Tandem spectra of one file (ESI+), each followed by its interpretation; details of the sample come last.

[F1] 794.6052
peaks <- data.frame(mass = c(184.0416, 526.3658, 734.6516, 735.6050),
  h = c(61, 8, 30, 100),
  label = c(NA, "C29H53NO5P+", NA, "C45H84O5P+ (loss of CHNO2)"))
Annotation: Tentative composition C46H85NO7P+. A better scan would help confirm this. (p = 0.79). RT 21.6 min.

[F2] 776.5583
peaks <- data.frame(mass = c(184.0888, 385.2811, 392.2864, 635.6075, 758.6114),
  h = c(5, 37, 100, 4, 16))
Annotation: The ion is C45H79NO7P+. A better scan would help confirm this. RT 21.6 min.

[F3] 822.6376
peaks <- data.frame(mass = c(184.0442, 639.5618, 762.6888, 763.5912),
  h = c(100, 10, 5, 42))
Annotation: Tentative composition C48H89NO7P+. A better scan would help confirm this. (p = 0.79). RT 21.7 min.

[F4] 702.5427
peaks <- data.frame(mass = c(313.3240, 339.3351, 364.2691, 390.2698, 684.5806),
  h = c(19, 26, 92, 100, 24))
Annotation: The ion is C39H77NO7P+. Some main peaks are unassigned, so the spectrum may be mixed. RT 21.7 min.

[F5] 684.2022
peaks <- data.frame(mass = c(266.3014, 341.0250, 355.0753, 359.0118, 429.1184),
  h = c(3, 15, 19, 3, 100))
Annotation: Likely siloxane background ion. A better scan would help confirm this. (p = 0.93). RT 21.8 min.

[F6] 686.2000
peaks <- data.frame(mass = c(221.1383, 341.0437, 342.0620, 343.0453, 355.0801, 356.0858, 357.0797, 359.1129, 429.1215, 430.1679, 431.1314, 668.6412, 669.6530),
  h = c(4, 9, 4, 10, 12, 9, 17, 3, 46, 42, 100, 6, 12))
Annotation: Likely siloxane background ion. A better scan would help confirm this. (p = 0.93). RT 21.8 min.

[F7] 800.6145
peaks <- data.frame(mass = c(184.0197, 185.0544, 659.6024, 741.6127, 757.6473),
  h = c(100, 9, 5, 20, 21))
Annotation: Tentative composition C45H87NO8P+. RT 21.8 min.

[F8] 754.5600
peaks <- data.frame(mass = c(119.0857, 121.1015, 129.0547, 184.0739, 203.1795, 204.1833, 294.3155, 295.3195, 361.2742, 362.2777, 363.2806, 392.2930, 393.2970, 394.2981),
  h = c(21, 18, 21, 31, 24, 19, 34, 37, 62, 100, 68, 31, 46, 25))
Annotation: Low-mass fragments fit 129.0547 C6H9O3+, 121.1015 C9H13+, 119.0857 C9H11+. RT 21.8 min.

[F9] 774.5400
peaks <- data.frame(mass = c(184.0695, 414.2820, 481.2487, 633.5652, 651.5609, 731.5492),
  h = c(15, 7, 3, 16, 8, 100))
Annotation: Tentative composition C43H78NNaO7P+. A better scan would help confirm this. Some main peaks are unassigned, so the spectrum may be mixed. RT 21.9 min.

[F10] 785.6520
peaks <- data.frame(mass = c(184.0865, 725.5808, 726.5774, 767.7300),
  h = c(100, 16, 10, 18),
  label = c(NA, NA, "C42H81NO6P+ (loss of C3H9N)", NA))
Annotation: Probably SM 40:2;O2, C45H89N2O6P, as [M+H]+. (p = 0.81). RT 21.9 min.

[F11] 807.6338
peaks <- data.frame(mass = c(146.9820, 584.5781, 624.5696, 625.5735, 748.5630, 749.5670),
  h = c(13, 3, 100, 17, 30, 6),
  label = c("C2H5NaO4P+", NA, NA, NA, "C42H80NNaO6P+ (loss of C3H9N)", NA))
Annotation: Tentatively the lipid SM 40:2;O2 (C45H89N2O6P, [M+Na]+). (p = 0.50). RT 22.0 min.

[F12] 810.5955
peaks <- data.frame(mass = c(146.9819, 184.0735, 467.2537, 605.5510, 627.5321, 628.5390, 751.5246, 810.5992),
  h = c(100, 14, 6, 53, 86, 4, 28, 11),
  label = c("C2H5NaO4P+", NA, "C23H41NaO6P+", "C39H73O4+", "C39H72NaO4+ (loss of C5H14NO4P)", "C35H76NNaO4P+ (loss of C9H10O4)", "C41H77NaO8P+ (loss of C3H9N)", "precursor"))
Annotation: The ion is C44H86NNaO8P+. A better scan would help confirm this. (p = 0.90). RT 22.1 min.

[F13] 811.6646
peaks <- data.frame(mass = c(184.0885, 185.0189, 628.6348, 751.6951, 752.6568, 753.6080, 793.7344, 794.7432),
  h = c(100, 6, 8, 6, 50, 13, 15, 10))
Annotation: Tentatively the lipid SM 42:3;O2 (C47H91N2O6P, [M+H]+). A better scan would help confirm this. (p = 0.57). RT 22.1 min.

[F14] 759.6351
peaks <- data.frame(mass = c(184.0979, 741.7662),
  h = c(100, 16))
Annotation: Probably SM 38:1;O2, C43H87N2O6P, as [M+H]+. A better scan would help confirm this. (p = 0.72). RT 22.3 min.

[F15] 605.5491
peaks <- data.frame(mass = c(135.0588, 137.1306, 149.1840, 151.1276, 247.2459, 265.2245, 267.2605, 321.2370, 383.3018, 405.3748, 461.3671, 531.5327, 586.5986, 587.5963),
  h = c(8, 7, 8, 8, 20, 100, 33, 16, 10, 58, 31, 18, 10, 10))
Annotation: Tentative composition C39H73O4+. RT 22.3 min.

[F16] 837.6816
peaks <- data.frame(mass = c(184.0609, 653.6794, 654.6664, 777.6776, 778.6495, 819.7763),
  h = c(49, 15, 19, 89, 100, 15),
  label = c(NA, "C43H89O3+ (loss of C6H5N2O3P)", NA, "C48H92NO4P+•", "C47H89NO5P+ (loss of C2H5NO)", NA))
Annotation: Tentative composition C49H94N2O6P+. A better scan would help confirm this. (p = 0.70). RT 22.4 min.

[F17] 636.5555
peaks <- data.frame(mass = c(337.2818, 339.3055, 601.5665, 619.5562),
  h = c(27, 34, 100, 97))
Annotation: Likely inorganic or metal-containing ion. (p = 0.80). RT 22.5 min.

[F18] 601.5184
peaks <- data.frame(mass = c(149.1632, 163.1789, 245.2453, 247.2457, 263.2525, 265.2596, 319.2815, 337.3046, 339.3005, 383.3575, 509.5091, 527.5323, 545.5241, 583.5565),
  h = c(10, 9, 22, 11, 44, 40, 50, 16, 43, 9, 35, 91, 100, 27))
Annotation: Tentative composition C39H69O4+. A better scan would help confirm this. RT 22.5 min.

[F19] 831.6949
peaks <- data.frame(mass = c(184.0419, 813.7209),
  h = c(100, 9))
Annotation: Tentative composition C47H96N2O7P+. A better scan would help confirm this. RT 22.5 min.

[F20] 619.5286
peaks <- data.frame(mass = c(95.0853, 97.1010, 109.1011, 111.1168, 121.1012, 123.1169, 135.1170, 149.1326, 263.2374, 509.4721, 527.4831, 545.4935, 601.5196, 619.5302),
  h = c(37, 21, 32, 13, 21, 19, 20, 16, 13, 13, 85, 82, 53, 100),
  label = c("C7H11+", "C7H13+", "C8H13+", "C8H15+", "C9H13+", "C9H15+", "C10H15+", "C11H17+", "C18H31O+", "C36H61O+ (loss of C3H10O4)", "C36H63O2+ (loss of C3H8O3)", "C36H65O3+ (loss of C3H6O2)", "C39H69O4+ (loss of H2O)", "precursor"))
Annotation: Likely formula C39H70O5 ([M+H]+, ion C39H71O5+). (p = 0.85). RT 22.5 min.

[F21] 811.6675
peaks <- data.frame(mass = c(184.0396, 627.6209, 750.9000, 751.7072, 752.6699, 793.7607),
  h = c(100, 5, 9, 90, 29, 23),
  label = c("C11H6NO2+", NA, NA, NA, "C46H91NO4P+ (loss of CHNO2)", NA))
Annotation: Probably SM 42:3;O2, C47H91N2O6P, as [M+H]+. A better scan would help confirm this. (p = 0.75). RT 22.5 min.

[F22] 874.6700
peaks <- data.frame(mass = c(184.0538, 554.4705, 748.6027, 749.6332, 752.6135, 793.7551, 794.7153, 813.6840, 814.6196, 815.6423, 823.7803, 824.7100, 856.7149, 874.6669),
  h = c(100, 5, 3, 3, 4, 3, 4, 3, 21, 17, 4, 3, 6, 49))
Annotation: Tentative composition C52H93NO7P+. A better scan would help confirm this. RT 22.6 min.

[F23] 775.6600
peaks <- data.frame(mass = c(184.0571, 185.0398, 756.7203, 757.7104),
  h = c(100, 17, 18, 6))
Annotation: Tentative composition C44H90N2O6P+. What was isolated is the M+2 isotope of that ion. RT 22.7 min.

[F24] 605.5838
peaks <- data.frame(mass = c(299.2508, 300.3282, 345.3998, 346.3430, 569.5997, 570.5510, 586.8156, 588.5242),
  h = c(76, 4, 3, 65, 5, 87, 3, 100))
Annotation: Likely inorganic or metal-containing ion. A better scan would help confirm this. (p = 0.78). RT 22.7 min.

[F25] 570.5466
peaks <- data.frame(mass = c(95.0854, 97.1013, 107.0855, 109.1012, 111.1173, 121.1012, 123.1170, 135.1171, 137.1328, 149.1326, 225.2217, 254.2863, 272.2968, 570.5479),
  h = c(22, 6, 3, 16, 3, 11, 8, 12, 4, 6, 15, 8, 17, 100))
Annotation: Low-mass fragments fit 149.1326 C11H17+, 137.1328 C10H17+, 135.1171 C10H15+, 123.1170 C9H15+, 121.1012 C9H13+, 111.1173 C8H15+, 109.1012 C8H13+, 107.0855 C8H11+, 97.1013 C7H13+, 95.0854 C7H11+. RT 22.7 min.

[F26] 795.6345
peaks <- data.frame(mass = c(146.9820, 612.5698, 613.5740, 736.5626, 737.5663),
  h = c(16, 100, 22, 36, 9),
  label = c("C2H5NaO4P+", NA, NA, "C41H80NNaO6P+ (loss of C3H9N)", NA))
Annotation: Likely formula C44H89N2O6P ([M+Na]+, ion C44H89N2NaO6P+). (p = 0.78). RT 22.7 min.

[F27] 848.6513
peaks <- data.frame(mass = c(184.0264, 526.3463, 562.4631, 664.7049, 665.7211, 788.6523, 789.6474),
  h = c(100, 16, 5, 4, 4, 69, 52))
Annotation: Tentative composition C50H91NO7P+. A better scan would help confirm this. RT 22.7 min.

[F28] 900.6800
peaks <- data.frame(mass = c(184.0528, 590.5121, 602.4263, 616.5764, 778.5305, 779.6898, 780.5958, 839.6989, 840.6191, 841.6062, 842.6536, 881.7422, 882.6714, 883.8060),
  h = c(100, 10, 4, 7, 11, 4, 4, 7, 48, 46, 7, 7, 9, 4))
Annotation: Tentative composition C54H95NO7P+. A better scan would help confirm this. RT 22.8 min.

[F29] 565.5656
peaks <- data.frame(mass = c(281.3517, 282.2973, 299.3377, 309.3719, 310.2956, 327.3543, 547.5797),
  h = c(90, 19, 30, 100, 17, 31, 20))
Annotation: The ion is C36H73N2O2+. A better scan would help confirm this. Some main peaks are unassigned, so the spectrum may be mixed. RT 22.8 min.

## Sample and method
Source: Homo sapiens
Acquired on: LTQ Velos ETD
Preparation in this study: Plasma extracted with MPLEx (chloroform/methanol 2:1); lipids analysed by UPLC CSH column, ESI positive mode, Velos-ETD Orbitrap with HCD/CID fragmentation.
Method: LC-MS/MS lipidomics, positive mode
Material: blood plasma
Project: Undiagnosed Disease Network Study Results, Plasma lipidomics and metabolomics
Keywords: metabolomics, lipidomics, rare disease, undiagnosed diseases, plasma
